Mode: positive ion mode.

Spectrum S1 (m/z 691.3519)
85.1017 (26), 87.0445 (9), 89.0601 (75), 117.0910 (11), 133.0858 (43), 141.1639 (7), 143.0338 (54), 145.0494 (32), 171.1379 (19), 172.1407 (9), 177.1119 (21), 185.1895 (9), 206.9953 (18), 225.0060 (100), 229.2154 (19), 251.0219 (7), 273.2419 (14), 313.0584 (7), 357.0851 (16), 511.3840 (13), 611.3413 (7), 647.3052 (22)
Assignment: By mass alone: 171.1379 C10H19O2+, 141.1639 C10H21+, 117.0910 C6H13O2+, 89.0601 C4H9O2+, 87.0445 C4H7O2+, 85.1017 C6H13+. Commonly read as 89.0601 (polyethylene glycol unit), though other structures fit. Formula: undetermined. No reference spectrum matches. RT = 6.0 min

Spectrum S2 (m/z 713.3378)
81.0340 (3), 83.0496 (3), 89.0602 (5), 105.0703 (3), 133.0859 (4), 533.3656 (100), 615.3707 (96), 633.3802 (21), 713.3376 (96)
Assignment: Formula: undetermined. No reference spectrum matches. RT = 6.0 min

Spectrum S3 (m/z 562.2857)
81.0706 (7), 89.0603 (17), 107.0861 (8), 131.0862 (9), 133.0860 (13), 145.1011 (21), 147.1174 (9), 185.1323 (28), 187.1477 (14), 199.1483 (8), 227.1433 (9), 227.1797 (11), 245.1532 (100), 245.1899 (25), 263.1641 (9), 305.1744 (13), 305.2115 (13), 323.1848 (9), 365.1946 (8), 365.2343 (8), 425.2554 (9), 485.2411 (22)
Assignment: By mass alone: 147.1174 C11H15+, 145.1011 C11H13+, 131.0862 C10H11+, 107.0861 C8H11+, 89.0603 C4H9O2+. Commonly read as 89.0603 (polyethylene glycol unit), though other structures fit. Formula: undetermined. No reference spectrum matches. RT = 6.0 min

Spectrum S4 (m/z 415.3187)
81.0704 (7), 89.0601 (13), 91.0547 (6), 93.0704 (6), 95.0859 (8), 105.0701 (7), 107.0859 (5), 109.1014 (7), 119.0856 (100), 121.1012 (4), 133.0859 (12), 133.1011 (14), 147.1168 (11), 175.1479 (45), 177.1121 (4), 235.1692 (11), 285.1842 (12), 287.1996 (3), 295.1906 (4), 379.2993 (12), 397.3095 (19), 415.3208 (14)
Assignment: By mass alone: 147.1168 C11H15+, 119.0856 C9H11+, 109.1014 C8H13+, 107.0859 C8H11+, 105.0701 C8H9+, 95.0859 C7H11+, 93.0704 C7H9+, 91.0547 C7H7+, 89.0601 C4H9O2+, 81.0704 C6H9+. Formula: undetermined. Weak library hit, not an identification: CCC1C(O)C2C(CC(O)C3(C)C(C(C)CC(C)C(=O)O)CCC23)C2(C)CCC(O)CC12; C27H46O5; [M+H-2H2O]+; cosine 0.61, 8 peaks. RT = 6.0 min

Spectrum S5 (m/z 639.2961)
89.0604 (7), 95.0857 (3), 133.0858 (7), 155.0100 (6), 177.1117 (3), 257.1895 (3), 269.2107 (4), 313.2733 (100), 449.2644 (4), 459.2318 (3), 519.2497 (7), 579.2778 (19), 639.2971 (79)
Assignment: Formula: undetermined. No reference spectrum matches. RT = 6.0 min

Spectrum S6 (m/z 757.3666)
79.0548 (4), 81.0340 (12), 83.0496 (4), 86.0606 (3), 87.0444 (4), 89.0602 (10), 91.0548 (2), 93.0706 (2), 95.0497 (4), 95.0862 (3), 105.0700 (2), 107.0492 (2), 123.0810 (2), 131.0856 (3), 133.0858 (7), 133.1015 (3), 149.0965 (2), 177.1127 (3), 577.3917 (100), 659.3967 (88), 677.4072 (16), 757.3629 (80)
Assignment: By mass alone: 89.0602 C4H9O2+, 81.0340 C5H5O+. Formula: undetermined. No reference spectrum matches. RT = 6.0 min

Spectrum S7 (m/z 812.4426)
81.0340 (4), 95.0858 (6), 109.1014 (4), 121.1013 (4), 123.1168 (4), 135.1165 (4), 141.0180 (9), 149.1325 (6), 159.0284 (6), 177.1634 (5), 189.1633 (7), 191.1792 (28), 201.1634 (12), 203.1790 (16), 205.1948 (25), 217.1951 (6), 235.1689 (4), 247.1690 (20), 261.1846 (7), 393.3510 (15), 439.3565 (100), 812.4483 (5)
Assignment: By mass alone: 149.1325 C11H17+, 95.0858 C7H11+. Formula: undetermined. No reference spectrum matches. RT = 6.0 min

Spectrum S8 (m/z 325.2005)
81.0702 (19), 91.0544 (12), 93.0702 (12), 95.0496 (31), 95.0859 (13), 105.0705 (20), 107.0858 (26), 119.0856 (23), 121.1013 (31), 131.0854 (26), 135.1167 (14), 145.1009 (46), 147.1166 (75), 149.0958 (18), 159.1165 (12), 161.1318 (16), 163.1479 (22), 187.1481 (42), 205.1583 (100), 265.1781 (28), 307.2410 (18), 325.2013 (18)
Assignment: By mass alone: 163.1479 C12H19+, 161.1318 C12H17+, 159.1165 C12H15+, 149.0958 C10H13O+, 147.1166 C11H15+, 145.1009 C11H13+, 135.1167 C10H15+, 131.0854 C10H11+, 121.1013 C9H13+, 119.0856 C9H11+, 107.0858 C8H11+, 105.0705 C8H9+, 95.0859 C7H11+, 95.0496 C6H7O+, 93.0702 C7H9+, 91.0544 C7H7+, 81.0702 C6H9+. Formula: undetermined. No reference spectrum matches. RT = 6.0 min

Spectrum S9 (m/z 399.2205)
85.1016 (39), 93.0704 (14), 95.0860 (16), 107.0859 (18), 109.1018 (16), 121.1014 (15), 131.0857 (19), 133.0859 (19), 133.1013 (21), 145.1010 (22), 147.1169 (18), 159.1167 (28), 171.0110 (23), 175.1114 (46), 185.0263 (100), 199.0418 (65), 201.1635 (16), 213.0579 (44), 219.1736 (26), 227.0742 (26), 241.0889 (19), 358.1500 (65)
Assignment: By mass alone: 159.1167 C12H15+, 147.1169 C11H15+, 145.1010 C11H13+, 131.0857 C10H11+, 121.1014 C9H13+, 109.1018 C8H13+, 107.0859 C8H11+, 95.0860 C7H11+, 93.0704 C7H9+, 85.1016 C6H13+. Formula: undetermined. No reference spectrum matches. RT = 6.0 min

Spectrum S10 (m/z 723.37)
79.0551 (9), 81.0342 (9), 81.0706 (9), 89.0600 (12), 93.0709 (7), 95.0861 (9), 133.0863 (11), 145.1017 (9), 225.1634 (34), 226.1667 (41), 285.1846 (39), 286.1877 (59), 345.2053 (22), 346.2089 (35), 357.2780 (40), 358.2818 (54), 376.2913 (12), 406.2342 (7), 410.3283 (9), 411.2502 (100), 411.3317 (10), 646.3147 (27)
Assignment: By mass alone: 145.1017 C11H13+, 95.0861 C7H11+, 89.0600 C4H9O2+. Formula: undetermined. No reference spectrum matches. RT = 6.1 min

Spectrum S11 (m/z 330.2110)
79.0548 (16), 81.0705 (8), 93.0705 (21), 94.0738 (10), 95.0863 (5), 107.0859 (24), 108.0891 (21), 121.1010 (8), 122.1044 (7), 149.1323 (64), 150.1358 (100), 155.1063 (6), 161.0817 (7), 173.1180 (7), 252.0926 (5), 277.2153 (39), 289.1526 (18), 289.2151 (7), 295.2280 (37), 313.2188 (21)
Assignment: By mass alone: 149.1323 C11H17+, 121.1010 C9H13+, 107.0859 C8H11+, 93.0705 C7H9+, 81.0705 C6H9+, 79.0548 C6H7+. Formula: undetermined. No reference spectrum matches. RT = 6.1 min

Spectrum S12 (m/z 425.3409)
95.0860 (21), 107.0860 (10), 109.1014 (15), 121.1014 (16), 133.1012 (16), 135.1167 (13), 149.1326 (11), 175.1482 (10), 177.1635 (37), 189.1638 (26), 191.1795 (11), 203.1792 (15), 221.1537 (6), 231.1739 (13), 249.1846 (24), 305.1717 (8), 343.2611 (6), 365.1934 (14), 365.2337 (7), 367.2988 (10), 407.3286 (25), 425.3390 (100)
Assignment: By mass alone: 149.1326 C11H17+, 135.1167 C10H15+, 121.1014 C9H13+, 109.1014 C8H13+, 107.0860 C8H11+, 95.0860 C7H11+. Formula: undetermined. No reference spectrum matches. RT = 6.1 min

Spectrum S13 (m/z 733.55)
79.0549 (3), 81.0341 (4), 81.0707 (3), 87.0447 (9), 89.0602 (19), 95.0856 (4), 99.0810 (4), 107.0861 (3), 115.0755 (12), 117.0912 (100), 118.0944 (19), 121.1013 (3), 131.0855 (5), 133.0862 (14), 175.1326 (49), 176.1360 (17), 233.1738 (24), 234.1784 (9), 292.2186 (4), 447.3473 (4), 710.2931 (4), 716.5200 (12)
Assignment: Tentatively PPG (12), CC(O)COC(C)COC(C)COC(C)COC(C)COC(C)COC(C)COC(C)COC(C)COC(C)COC(C)COC(C)CO (C36H74O13, [M+NH4]+). Likely class: Organooxygen compounds. The selected precursor is its M+1 isotope peak. Confidence 0.64. RT = 6.2 min

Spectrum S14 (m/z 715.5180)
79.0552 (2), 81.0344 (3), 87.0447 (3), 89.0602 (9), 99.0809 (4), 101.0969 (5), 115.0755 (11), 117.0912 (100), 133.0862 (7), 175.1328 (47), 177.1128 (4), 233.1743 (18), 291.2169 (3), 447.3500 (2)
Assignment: By mass alone: 117.0912 C6H13O2+, 115.0755 C6H11O2+, 89.0602 C4H9O2+. Formula: undetermined. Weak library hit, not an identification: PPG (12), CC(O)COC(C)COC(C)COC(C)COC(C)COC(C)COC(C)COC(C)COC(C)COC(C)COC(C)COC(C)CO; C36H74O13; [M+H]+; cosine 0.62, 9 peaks. RT = 6.2 min

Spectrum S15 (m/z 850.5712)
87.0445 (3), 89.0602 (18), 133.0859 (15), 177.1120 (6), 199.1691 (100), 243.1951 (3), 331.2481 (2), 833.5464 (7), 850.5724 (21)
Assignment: By mass alone: 89.0602 C4H9O2+. Commonly read as 89.0602 (polyethylene glycol unit), though other structures fit. Formula: undetermined. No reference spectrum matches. RT = 6.2 min

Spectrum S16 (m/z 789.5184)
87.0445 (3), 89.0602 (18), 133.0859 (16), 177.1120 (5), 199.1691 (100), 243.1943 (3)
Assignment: By mass alone: 89.0602 C4H9O2+. Commonly read as 89.0602 (polyethylene glycol unit), though other structures fit. Formula: undetermined. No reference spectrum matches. RT = 6.3 min

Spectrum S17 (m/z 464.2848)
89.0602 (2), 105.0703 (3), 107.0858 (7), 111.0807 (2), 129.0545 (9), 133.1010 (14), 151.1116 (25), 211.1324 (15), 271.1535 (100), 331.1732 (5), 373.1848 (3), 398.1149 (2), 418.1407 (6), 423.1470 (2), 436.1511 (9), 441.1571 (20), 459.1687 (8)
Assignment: By mass alone: 151.1116 C10H15O+, 129.0545 C6H9O3+, 107.0858 C8H11+. Formula: undetermined. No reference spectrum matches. RT = 6.4 min

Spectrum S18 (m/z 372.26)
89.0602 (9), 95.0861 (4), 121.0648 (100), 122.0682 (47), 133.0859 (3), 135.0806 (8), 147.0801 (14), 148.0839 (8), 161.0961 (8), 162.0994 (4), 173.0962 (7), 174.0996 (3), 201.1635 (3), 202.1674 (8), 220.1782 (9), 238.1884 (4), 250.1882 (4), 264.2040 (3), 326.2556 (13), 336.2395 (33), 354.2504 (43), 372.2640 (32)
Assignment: Best ion formula, uncertain: C24H35O3+. The selected precursor is its M+1 isotope peak. RT = 6.4 min

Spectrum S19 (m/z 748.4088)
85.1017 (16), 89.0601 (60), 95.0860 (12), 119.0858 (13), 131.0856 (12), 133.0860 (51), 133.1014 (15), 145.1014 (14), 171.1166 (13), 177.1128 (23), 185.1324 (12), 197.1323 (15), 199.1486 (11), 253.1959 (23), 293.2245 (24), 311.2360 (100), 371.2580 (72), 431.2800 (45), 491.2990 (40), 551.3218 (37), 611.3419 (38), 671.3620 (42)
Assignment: By mass alone: 171.1166 C13H15+, 145.1014 C11H13+, 131.0856 C10H11+, 119.0858 C9H11+, 95.0860 C7H11+, 89.0601 C4H9O2+, 85.1017 C6H13+. Commonly read as 89.0601 (polyethylene glycol unit), though other structures fit. Formula: undetermined. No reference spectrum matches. RT = 6.5 min

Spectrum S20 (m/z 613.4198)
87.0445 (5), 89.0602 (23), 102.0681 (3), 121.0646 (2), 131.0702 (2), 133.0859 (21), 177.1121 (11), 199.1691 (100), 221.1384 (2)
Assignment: By mass alone: 89.0602 C4H9O2+, 87.0445 C4H7O2+. Commonly read as 89.0602 (polyethylene glycol unit), though other structures fit. Formula: undetermined. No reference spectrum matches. RT = 6.5 min

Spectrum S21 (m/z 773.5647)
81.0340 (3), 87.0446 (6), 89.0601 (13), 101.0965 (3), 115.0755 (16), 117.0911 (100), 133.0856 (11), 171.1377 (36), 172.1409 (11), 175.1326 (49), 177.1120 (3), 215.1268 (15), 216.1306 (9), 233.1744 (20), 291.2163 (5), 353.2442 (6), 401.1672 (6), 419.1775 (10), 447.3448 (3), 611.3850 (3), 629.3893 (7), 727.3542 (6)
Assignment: By mass alone: 171.1377 C10H19O2+, 117.0911 C6H13O2+, 115.0755 C6H11O2+, 89.0601 C4H9O2+, 87.0446 C4H7O2+. Formula: undetermined. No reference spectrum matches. RT = 6.5 min

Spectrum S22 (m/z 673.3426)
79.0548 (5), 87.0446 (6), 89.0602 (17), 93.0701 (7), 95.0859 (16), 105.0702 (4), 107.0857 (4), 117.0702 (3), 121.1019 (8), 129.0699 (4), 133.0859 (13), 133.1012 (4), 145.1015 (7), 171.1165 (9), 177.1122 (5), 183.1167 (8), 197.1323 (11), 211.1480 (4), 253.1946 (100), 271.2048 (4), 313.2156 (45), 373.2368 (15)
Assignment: By mass alone: 171.1165 C13H15+, 145.1015 C11H13+, 95.0859 C7H11+, 93.0701 C7H9+, 89.0602 C4H9O2+, 87.0446 C4H7O2+. Commonly read as 89.0602 (polyethylene glycol unit), though other structures fit. Formula: undetermined. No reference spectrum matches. RT = 6.6 min

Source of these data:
Species: Homo sapiens
Instrument: Q Exactive
Study design: Fecal samples from participants of a citizen-science gut microbiome project (American Gut and UK gut) were analysed by mass spectrometry.
Material: feces
Method: Q Exactive
Title: AMG SeedGrant
